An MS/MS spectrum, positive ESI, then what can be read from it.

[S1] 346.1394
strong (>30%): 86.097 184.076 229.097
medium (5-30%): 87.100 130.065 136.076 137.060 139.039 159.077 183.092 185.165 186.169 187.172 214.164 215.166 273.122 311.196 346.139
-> Candidate ion formulas, none certain: C17H20N3O5+ (62% of fragment height). If right, neutral C17H19N3O5, [M+H]+. Assuming C17H20N3O5+: fragments: 229.097 C13H13N2O2+, 184.076 C12H10NO+, 183.092 C12H11N2+, 159.077 C6H11N2O3+, 139.039 C7H7O3+, 137.060 C8H9O2+, 136.076 C8H10NO+, 130.065 C9H8N+, 86.097 C5H12N+. Eluted at 145 s.

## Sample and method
Organism or sample type: Amycolatopsis
Mass spectrometer: Q-Exactive
Preparation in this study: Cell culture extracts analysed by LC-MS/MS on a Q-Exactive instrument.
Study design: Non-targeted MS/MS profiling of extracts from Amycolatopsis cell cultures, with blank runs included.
Method: Q-Exactive LC-MS/MS
Material: cell culture extract
Dataset: Amycolatopsis Extracts
